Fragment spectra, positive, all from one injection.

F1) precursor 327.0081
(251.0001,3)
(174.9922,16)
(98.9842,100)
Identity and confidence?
Tentative composition C9H19Cl3O4P+. tR 9.5 min.
Ranked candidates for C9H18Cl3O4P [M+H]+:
  Tris(2-chloropropyl) phosphate, CC(Cl)COP(=O)(OCC(C)Cl)OCC(C)Cl: 39%
  Tris(1-chloro-2-propyl)phosphate, CC(CCl)OP(=O)(OC(C)CCl)OC(C)CCl: 17%
  bis(1-chloropropan-2-yl) 2-chloropropyl phosphate, CC(Cl)COP(=O)(OC(C)CCl)OC(C)CCl: 6%
  1-chloropropan-2-yl bis(2-chloropropyl) phosphate, CC(Cl)COP(=O)(OCC(C)Cl)OC(C)CCl: 4%
  Tris(3-chloropropyl) phosphate, O=P(OCCCCl)(OCCCCl)OCCCCl: 4%
  other: 30%

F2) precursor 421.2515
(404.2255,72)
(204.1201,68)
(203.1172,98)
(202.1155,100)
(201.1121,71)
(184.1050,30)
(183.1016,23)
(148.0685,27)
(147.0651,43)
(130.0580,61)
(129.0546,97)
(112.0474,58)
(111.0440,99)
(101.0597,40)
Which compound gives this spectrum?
Reads as magnesium adduct ion (MgC18H39NO8+). tR 9.6 min.

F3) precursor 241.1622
(241.1621,100) C14H25OS+ precursor
(209.1173,3)
(191.1794,8) C14H23+ loss of H2OS
(177.0911,2)
(149.1325,2) C11H17+ loss of C3H8OS
(149.0962,11) C10H13O+ loss of C4H12S
(135.1168,6) C10H15+
(121.1012,10) C9H13+
(109.1012,7) C8H13+
(107.0855,3) C8H11+
(95.0855,8) C7H11+
(93.0699,3) C7H9+
(81.0700,4) C6H9+
(77.0058,2) C2H5OS+
Identity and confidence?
Likely formula C14H24OS ([M+H]+, ion C14H25OS+). A better scan would help confirm this. tR 9.4 min.

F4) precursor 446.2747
(446.2758,100) C22H40NO8+ precursor
(401.2169,44) C20H33O8+ loss of C2H7N
(329.1588,19) C16H25O7+
(201.1121,80) C10H17O4+
(183.1021,20) C10H15O3+
(147.0652,14) C6H11O4+
(129.0547,39) C6H9O3+
(121.1013,11) C9H13+
(111.0441,34) C6H7O2+
(107.0855,11) C8H11+
(101.0600,14) C5H9O2+
(99.0442,11) C5H7O2+
(95.0857,11) C7H11+
(81.0701,13) C6H9+
What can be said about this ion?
Likely formula C22H36O8 ([M+NH4]+, ion C22H40NO8+). tR 9.8 min.

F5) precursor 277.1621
(277.1617,100) C17H25OS+ precursor
(260.1595,3) C17H24S+•
(231.1201,3) C15H19S+ loss of C2H6O
(217.1046,10) C14H17S+ loss of C3H8O
(203.0889,18) C13H15S+ loss of C4H10O
(191.0889,3) C12H15S+ loss of C5H10O
(189.0732,19) C12H13S+ loss of C5H12O
(177.0733,6) C11H13S+
(175.0576,11) C11H11S+
(163.0577,3) C10H11S+
(161.0420,6) C10H9S+
(149.0421,3) C9H9S+
(89.0598,6)
(83.0857,3) C6H11+
Which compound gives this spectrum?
Tentative composition C17H25OS+. A better scan would help confirm this. tR 10.1 min.

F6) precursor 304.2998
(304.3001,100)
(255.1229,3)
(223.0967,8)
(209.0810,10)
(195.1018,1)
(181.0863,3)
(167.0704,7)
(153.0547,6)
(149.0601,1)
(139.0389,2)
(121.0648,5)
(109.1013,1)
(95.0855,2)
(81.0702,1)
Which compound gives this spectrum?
Tentative composition C21H38N+. This spectrum alone may not be enough to confirm it. tR 9.4 min.

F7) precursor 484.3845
(467.3584,12) C24H51O8+ loss of NH3
(327.2017,15) C14H31O8+
(293.1386,21)
(263.1643,33) C16H23O3+
(231.1019,11)
(207.1017,66) C12H15O3+
(187.0754,25)
(177.1277,34) C12H17O+
(177.1122,14) C8H17O4+
(133.0860,59) C6H13O3+
(121.0649,14) C8H9O+
(89.0598,100) C4H9O2+
(87.0442,26) C4H7O2+
(85.1013,20) C6H13+
Best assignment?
Likely formula C24H50O8 ([M+NH4]+, ion C24H54NO8+). tR 10.4 min.
Ranked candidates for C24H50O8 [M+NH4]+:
  CCCCCCCCCCOCCOCCOCCOCCOCCOCCOCCO: 29%
  OCCOCCOCCOCCCCCCCCCCCCOCCOCCOCCO: 4%
  other: 67%

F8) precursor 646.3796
(646.3803,58) C32H56NO12+ precursor
(601.3236,15) C30H49O12+ loss of C2H7N
(529.2646,9) C26H41O11+
(401.2177,28) C20H33O8+
(329.1589,18) C16H25O7+
(255.1596,10) C14H23O4+
(201.1122,100) C10H17O4+
(183.1017,34) C10H15O3+
(147.0653,22) C6H11O4+
(133.1011,6) C10H13+
(129.0547,43) C6H9O3+
(111.0442,41) C6H7O2+
(101.0599,14) C5H9O2+
(83.0492,6) C5H7O+
Identity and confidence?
Likely formula C32H52O12 ([M+NH4]+, ion C32H56NO12+). tR 10.3 min.

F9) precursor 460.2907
(460.2896,52) C23H42NO8+ precursor
(201.1118,56) C10H17O4+
(169.1228,100) C10H17O2+
(153.0911,56) C9H13O2+
(135.0804,44) C9H11O+
(129.0548,46) C6H9O3+
(123.1168,62) C9H15+
(121.1012,44) C9H13+
(119.0857,69) C9H11+
(109.1014,44) C8H13+
(107.0856,67) C8H11+
(95.0856,63) C7H11+
(93.0699,56) C7H9+
(81.0702,53) C6H9+
Identity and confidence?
Tentative composition C23H42NO8+. tR 10.0 min.

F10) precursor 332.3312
(332.3311,100) C23H42N+ precursor
(291.1762,1)
(240.2686,25) C16H34N+ loss of C7H8
(91.0542,40) C7H7+
What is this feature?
[M]+ of C23H42N; a weak lead is Benzyl-dimethyl-tetradecylammonium, CCCCCCCCCCCCCC[N+](C)(C)Cc1ccccc1 or something close to it. Likely class: Benzene and substituted derivatives. tR 10.1 min.
Ranked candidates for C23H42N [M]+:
  Benzyl-dimethyl-tetradecylammonium, CCCCCCCCCCCCCC[N+](C)(C)Cc1ccccc1: 32%
  other: 68%

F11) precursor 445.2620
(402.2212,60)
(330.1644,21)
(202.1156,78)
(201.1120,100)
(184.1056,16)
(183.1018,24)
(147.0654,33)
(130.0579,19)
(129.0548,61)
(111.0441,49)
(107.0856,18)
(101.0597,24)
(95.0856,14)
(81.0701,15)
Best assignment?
Small ions: 147.0654 C6H11O4+, 129.0548 C6H9O3+, 111.0441 C6H7O2+, 107.0856 C8H11+, 101.0597 C5H9O2+, 95.0856 C7H11+, 81.0701 C6H9+. tR 9.6 min.

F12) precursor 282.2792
(282.2785,100) C18H36NO+ precursor
(265.2527,36) C18H33O+ loss of NH3
(247.2421,47) C18H31+ loss of H2O + NH3
(232.2143,53)
(149.1326,40) C11H17+
(135.1168,53) C10H15+
(121.1012,45) C9H13+
(109.1012,42) C8H13+
(107.0856,31) C8H11+
(97.1012,60) C7H13+
(95.0856,64) C7H11+
(93.0700,27) C7H9+
(83.0857,61) C6H11+
(81.0701,56) C6H9+
Identity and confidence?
Tentatively the lipid FA 18:1 amide (C18H35NO, [M+H]+). tR 10.3 min.

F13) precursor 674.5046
(291.2172,3)
(273.2980,3)
(272.2947,4)
(233.1748,14) C12H25O4+
(175.1330,41) C9H19O3+
(157.1228,3)
(117.0911,100) C6H13O2+
(115.0755,19) C6H11O2+
(101.0964,5) C6H13O+
(99.0805,7) C6H11O+
(97.0648,3)
(89.0597,3)
(87.0441,3)
(81.0700,4)
Best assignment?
Likely PPG (11), CC(O)COC(C)COC(C)COC(C)COC(C)COC(C)COC(C)COC(C)COC(C)COC(C)COC(C)CO (C33H68O12, [M+NH4]+). Likely class: Organooxygen compounds. tR 9.7 min.
Ranked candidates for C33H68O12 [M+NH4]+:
  PPG (11), CC(O)COC(C)COC(C)COC(C)COC(C)COC(C)COC(C)COC(C)COC(C)COC(C)COC(C)CO: 70%
  other: 30%

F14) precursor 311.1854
(311.1852,5) C17H27O5+ precursor
(293.1747,8) C17H25O4+ loss of H2O
(255.1226,15) C13H19O5+ loss of C4H8
(237.1121,82) C13H17O4+ loss of C4H10O
(219.1013,1)
(209.1172,100) C12H17O3+
(199.0732,3)
(191.1065,5) C12H15O2+
(181.1222,3)
(181.0495,4) C9H9O4+
(153.0545,9) C8H9O3+
(125.0596,1)
(111.0440,4) C6H7O2+
(103.0753,6) C5H11O2+
Which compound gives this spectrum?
Likely formula C17H26O5 ([M+H]+, ion C17H27O5+). tR 9.4 min.

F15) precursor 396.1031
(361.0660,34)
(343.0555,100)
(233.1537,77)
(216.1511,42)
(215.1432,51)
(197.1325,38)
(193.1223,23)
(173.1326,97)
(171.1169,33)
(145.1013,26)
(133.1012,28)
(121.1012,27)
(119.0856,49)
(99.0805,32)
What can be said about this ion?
Mass differences fit H2O + NH3 to 361.0660. Small ions: 173.1326 C13H17+, 171.1169 C13H15+, 145.1013 C11H13+, 133.1012 C10H13+, 121.1012 C9H13+, 119.0856 C9H11+, 99.0805 C6H11O+. Tentative formulas, best first: C19H23ClNO4S+ (score 0.17, explains 100%). tR 9.8 min.

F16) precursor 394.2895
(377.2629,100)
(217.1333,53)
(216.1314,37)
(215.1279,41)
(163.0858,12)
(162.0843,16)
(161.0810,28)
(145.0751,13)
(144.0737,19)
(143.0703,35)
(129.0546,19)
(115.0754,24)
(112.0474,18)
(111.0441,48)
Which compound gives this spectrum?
Mass differences fit NH3 to 377.2629. Small ions: 161.0810 C7H13O4+, 143.0703 C7H11O3+, 129.0546 C6H9O3+, 115.0754 C6H11O2+, 111.0441 C6H7O2+. tR 9.5 min.

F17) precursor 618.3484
(601.3219,7) C30H49O12+ loss of NH3
(529.2643,5) C26H41O11+ loss of C4H11NO
(401.2172,20) C20H33O8+
(383.2064,5) C20H31O7+
(329.1597,11) C16H25O7+
(311.1494,4)
(255.1592,14) C14H23O4+
(201.1121,100) C10H17O4+
(183.1016,37) C10H15O3+
(147.0652,17) C6H11O4+
(129.0546,59) C6H9O3+
(111.0441,66) C6H7O2+
(101.0597,23) C5H9O2+
(83.0493,7) C5H7O+
Identity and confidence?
Likely (AA-BD)3 cyclic, O=C1CCCCC(=O)OCCCCOC(=O)CCCCC(=O)OCCCCOC(=O)CCCCC(=O)OCCCCO1 (C30H48O12, [M+NH4]+). Likely class: Carboxylic acids and derivatives. tR 10.3 min.
Ranked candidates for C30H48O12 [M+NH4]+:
  (AA-BD)3 cyclic, O=C1CCCCC(=O)OCCCCOC(=O)CCCCC(=O)OCCCCOC(=O)CCCCC(=O)OCCCCO1: 82%
  other: 18%

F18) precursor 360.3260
(298.3038,5)
(261.2164,10)
(247.2058,60) C17H27O+
(234.1854,19) C15H24NO+
(191.1431,9) C13H19O+
(177.1274,41) C12H17O+
(163.1118,22) C11H15O+
(149.0963,5) C10H13O+
(135.0805,21) C9H11O+
(114.1278,100) C7H16N+
(114.0914,17) C6H12NO+
(100.1121,14) C6H14N+
(85.1013,44) C6H13+
(83.0857,6) C6H11+
Identity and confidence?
Likely formula C24H41NO ([M+H]+, ion C24H42NO+). tR 9.7 min.

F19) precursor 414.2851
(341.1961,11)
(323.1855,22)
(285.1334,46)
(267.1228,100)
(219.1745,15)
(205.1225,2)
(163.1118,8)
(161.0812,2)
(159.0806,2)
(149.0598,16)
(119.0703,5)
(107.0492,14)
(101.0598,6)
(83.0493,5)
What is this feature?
Composition C22H40NO6+; not identified further. Some main peaks are unassigned, so the spectrum may be mixed. tR 9.4 min.

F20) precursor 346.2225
(329.1750,24)
(328.2996,25)
(271.2056,25)
(247.2069,17)
(240.2687,20)
(233.1903,100) C16H25O+
(211.2056,78) C14H27O+
(163.1119,23) C11H15O+
(149.0962,16) C10H13O+
(135.0806,26) C9H11O+
(114.1278,92)
(95.0854,16) C7H11+
(91.0543,39) C7H7+
(81.0701,16) C6H9+
Annotation?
Tentative composition C17H32NO6+. tR 9.6 min.

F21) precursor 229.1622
(229.1622,100) C13H25OS+ precursor
(194.1622,14)
(176.1516,35)
(134.1046,9)
(123.1168,10) C9H15+
(110.1045,18)
(109.1012,27) C8H13+
(97.1012,13) C7H13+
(96.0889,25)
(95.0856,35) C7H11+
(84.0890,7)
(83.0857,15) C6H11+
(82.0734,8)
(81.0700,19) C6H9+
Identity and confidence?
Tentative composition C13H25OS+. tR 9.4 min.

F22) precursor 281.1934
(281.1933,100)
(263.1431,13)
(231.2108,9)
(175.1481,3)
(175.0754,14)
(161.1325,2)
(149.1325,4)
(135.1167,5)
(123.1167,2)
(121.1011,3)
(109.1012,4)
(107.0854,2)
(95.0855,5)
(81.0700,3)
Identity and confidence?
Small ions: 161.1325 C12H17+, 149.1325 C11H17+, 135.1167 C10H15+, 123.1167 C9H15+, 121.1011 C9H13+, 109.1012 C8H13+, 107.0854 C8H11+, 95.0855 C7H11+, 81.0700 C6H9+. tR 10.4 min.

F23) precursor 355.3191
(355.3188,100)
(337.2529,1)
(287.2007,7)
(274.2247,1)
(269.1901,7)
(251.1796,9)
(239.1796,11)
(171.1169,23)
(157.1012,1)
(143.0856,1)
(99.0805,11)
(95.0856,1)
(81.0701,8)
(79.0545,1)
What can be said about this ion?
Small ions: 99.0805 C6H11O+, 81.0701 C6H9+. tR 9.9 min.

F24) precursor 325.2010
(325.2052,3)
(293.1749,9) C17H25O4+ loss of CH4O
(269.1385,20) C14H21O5+ loss of C4H8
(251.1272,2)
(237.1123,98) C13H17O4+ loss of C5H12O
(219.1014,3)
(209.1173,100) C12H17O3+
(191.1066,6) C12H15O2+
(181.1226,3)
(181.0497,5) C9H9O4+
(163.1118,2)
(153.0547,8) C8H9O3+
(115.0390,3)
(111.0441,5) C6H7O2+
Annotation?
Likely formula C18H28O5 ([M+H]+, ion C18H29O5+). tR 10.2 min.

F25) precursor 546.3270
(363.1797,51)
(303.1598,37)
(285.2424,100) C17H33O3+
(149.0961,29) C10H13O+
(133.1013,27) C10H13+
(121.1012,31) C9H13+
(119.0855,31) C9H11+
(109.1015,35) C8H13+
(109.0648,29) C7H9O+
(107.0855,36) C8H11+
(95.0854,50) C7H11+
(93.0701,33) C7H9+
(89.0598,32) C4H9O2+
(81.0700,40) C6H9+
What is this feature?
Tentative composition C27H48NO10+. tR 10.3 min.

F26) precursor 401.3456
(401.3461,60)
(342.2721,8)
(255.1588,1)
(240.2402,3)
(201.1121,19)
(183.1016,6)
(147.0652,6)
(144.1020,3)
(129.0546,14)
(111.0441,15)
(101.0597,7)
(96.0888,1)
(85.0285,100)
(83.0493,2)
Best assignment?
Tentative composition C23H46NO4+. The selected precursor is its M+1 isotope peak. tR 10.1 min.

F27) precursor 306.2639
(289.2365,5) C16H33O4+ loss of NH3
(289.1801,10)
(288.2023,5)
(288.1669,3)
(271.1691,6)
(265.1623,6)
(229.1591,3)
(145.1223,100) C8H17O2+
(123.1168,4)
(109.1012,7) C8H13+
(107.0855,4) C8H11+
(95.0856,6) C7H11+
(93.0703,3)
(81.0700,6) C6H9+
Identity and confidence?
Tentative composition C16H36NO4+. tR 9.5 min.

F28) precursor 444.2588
(401.2173,27) C20H33O8+ loss of C2H5N
(383.2054,2)
(347.1694,2)
(329.1598,12) C16H25O7+
(311.1493,4)
(255.1592,5) C14H23O4+
(201.1122,100) C10H17O4+
(183.1017,23) C10H15O3+
(147.0652,26) C6H11O4+
(129.0547,44) C6H9O3+
(119.0856,1)
(111.0441,37) C6H7O2+
(101.0598,15) C5H9O2+
(83.0493,4)
Which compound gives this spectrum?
Tentative composition C22H38NO8+. This ion alone may not settle the call. tR 9.6 min.

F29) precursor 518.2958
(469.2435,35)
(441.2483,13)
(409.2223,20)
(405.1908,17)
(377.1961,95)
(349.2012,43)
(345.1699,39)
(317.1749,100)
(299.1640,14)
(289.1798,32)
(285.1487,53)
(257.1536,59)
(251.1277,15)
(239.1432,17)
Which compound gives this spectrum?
Composition C25H44NO10+; not identified further. A better scan would help confirm this. Some main peaks are unassigned, so the spectrum may be mixed. tR 10.3 min.

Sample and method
Source given for the study: environmental samples
Mass spectrometer: Q Exactive
Study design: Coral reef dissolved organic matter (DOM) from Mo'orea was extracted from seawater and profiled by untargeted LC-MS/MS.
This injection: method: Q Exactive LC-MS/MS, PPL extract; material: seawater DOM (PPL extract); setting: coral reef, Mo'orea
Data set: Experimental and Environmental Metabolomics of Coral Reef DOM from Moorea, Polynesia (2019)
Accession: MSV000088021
